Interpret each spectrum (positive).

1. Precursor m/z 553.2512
s, over 33%:
120.0808 [C8H10N+], 136.0757 [C8H10NO+], 166.0863 [C9H12NO2+], 192.0653 [C10H10NO3+], 194.0448 [C9H8NO4+], 198.0912 [C13H12NO+], 209.0923 [C10H13N2O3+], 469.2084, 499.2182 [C25H31N4O7+ loss of 3 H2O], 517.2294 [C25H33N4O8+ loss of 2 H2O], 535.2391 [C25H35N4O9+ loss of H2O]
m, 8 to 33%:
181.0973 [C9H13N2O2+], 244.1292 [C10H18N3O4+], 374.1714 [C19H24N3O5+]
Interpretation: Ion formula probably C25H37N4O10+. Confidence 0.56. Eluted at 107 s.

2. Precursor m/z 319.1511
s, over 33%:
277.1292 [C13H17N4O3+ loss of CH2N2], 302.1242 [C14H16N5O3+ loss of NH3], 319.1511 [precursor]
m, 8 to 33%:
231.0765 [C12H11N2O3+ loss of C2H8N4], 259.1188 [C13H15N4O2+ loss of CH4N2O]
w, up to 8%:
86.0966, 111.0554, 132.0445, 187.0863, 188.0711, 230.0926, 233.1398 [C12H17N4O+ loss of C2H2N2O2], 284.1129 [C14H14N5O2+ loss of H2O + NH3], 301.1399
Interpretation: Ion formula probably C14H19N6O3+. Confidence 0.77. Eluted at 107 s.

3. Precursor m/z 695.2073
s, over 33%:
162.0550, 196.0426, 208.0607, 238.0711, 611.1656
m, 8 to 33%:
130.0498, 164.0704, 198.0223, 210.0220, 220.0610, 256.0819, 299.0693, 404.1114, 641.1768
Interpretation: Precursor loses 3 H2O to 641.1768. By mass alone: 130.0498 C5H8NO3+. Eluted at 109 s.

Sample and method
Sample origin: Zea mays, Bacillus subtilis
Acquired on: Q-Exactive
Preparation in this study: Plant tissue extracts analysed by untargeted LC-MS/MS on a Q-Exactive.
Time: time point T3
Material: seed
Dataset: Corn Time Laps II
